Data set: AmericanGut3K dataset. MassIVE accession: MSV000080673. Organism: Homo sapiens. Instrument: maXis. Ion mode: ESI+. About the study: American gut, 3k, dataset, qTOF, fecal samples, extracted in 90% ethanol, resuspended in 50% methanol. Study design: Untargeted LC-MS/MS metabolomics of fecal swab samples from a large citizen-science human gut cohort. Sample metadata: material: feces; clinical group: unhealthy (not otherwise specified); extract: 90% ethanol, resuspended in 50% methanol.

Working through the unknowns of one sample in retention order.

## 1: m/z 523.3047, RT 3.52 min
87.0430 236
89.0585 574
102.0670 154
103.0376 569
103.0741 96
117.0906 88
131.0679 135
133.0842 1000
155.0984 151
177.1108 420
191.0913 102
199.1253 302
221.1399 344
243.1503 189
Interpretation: Fragments with one fitting formula: 89.0585 C4H9O2+, 87.0430 C4H7O2+. Commonly read as 89.0585 (polyethylene glycol unit), though other structures fit. Formula: undetermined. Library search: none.

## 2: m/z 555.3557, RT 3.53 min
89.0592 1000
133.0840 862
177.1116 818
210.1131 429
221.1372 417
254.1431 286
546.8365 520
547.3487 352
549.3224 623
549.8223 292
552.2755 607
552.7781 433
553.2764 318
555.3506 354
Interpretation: Tentative composition C30H51O9+. This scan alone may not settle the call. Some main peaks are unassigned, so the spectrum may be mixed.

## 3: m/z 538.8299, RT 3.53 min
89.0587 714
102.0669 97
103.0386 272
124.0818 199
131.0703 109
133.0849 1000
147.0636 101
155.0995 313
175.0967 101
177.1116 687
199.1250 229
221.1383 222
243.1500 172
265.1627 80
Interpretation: Fragments with one fitting formula: 131.0703 C6H11O3+, 103.0386 C4H7O3+, 89.0587 C4H9O2+. Commonly read as 89.0587 (polyethylene glycol unit), though other structures fit. Formula: undetermined. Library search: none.

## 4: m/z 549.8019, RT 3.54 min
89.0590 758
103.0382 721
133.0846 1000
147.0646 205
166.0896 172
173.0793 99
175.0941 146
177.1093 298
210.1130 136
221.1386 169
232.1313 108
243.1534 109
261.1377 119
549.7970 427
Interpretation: Fragments with one fitting formula: 103.0382 C4H7O3+, 89.0590 C4H9O2+. Commonly read as 89.0590 (polyethylene glycol unit), though other structures fit. Formula: undetermined. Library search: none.

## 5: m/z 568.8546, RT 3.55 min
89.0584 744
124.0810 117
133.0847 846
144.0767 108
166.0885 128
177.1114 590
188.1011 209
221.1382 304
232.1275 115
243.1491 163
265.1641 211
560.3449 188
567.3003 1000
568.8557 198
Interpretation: Formula: undetermined. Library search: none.

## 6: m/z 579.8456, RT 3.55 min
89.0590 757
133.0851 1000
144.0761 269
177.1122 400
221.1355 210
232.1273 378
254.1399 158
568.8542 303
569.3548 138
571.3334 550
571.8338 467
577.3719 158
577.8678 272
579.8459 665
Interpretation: Fragments with one fitting formula: 144.0761 C5H10N3O2+, 89.0590 C4H9O2+. Commonly read as 89.0590 (polyethylene glycol unit), though other structures fit. Formula: undetermined. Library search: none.

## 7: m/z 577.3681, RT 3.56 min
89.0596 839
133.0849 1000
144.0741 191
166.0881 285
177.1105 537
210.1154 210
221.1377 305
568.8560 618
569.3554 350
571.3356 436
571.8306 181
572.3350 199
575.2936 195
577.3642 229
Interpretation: Fragments with one fitting formula: 89.0596 C4H9O2+. Commonly read as 89.0596 (polyethylene glycol unit), though other structures fit. Formula: undetermined. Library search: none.

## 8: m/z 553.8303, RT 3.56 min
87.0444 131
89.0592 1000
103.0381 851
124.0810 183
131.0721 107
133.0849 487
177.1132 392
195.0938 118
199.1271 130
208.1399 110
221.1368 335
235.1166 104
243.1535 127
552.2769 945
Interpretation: Fragments with one fitting formula: 103.0381 C4H7O3+, 89.0592 C4H9O2+, 87.0444 C4H7O2+. Commonly read as 89.0592 (polyethylene glycol unit), though other structures fit. Formula: undetermined. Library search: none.

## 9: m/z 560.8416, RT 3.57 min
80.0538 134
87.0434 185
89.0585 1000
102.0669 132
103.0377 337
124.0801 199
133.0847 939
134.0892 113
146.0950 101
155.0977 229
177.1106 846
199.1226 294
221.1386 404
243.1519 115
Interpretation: Fragments with one fitting formula: 89.0585 C4H9O2+, 87.0434 C4H7O2+. Commonly read as 89.0585 (polyethylene glycol unit), though other structures fit. Formula: undetermined. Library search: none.

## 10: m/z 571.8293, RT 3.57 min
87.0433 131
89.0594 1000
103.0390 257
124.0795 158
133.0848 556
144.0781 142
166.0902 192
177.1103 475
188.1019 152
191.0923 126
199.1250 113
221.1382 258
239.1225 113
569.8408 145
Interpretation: Fragments with one fitting formula: 103.0390 C4H7O3+, 89.0594 C4H9O2+, 87.0433 C4H7O2+. Commonly read as 89.0594 (polyethylene glycol unit), though other structures fit. Formula: undetermined. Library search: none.

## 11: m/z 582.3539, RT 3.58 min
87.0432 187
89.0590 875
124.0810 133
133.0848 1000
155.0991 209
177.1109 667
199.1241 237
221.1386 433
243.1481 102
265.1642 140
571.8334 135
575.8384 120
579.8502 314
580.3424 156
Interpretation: Fragments with one fitting formula: 89.0590 C4H9O2+, 87.0432 C4H7O2+. Commonly read as 89.0590 (polyethylene glycol unit), though other structures fit. Formula: undetermined. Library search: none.

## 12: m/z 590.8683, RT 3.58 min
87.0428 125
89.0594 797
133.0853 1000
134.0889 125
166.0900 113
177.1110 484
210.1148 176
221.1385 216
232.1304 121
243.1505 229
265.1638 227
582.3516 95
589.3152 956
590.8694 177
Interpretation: Fragments with one fitting formula: 89.0594 C4H9O2+, 87.0428 C4H7O2+. Commonly read as 89.0594 (polyethylene glycol unit), though other structures fit. Formula: undetermined. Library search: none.

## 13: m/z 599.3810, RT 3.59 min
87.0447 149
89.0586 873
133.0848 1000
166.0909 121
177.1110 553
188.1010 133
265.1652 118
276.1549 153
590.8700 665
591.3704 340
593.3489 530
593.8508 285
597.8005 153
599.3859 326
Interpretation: Fragments with one fitting formula: 89.0586 C4H9O2+, 87.0447 C4H7O2+. Commonly read as 89.0586 (polyethylene glycol unit), though other structures fit. Formula: undetermined. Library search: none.

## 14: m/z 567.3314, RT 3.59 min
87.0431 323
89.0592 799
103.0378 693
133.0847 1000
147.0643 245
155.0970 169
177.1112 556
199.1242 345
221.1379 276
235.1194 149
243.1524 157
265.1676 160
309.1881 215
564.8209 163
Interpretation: Fragments with one fitting formula: 103.0378 C4H7O3+, 89.0592 C4H9O2+, 87.0431 C4H7O2+. Commonly read as 89.0592 (polyethylene glycol unit), though other structures fit. Formula: undetermined. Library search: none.

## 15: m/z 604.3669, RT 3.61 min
89.0590 890 C4H9O2+
124.0796 158
133.0854 1000 C6H13O3+
155.0988 178
177.1116 558
188.1022 181
199.1259 197
221.1387 288 C10H21O5+
243.1549 155
265.1631 124 C12H25O6+
593.3426 253
593.8523 178
601.8639 253
602.3581 363
Interpretation: Tentative composition C30H54NO11+. This scan alone may not settle the call. Confidence 0.80.
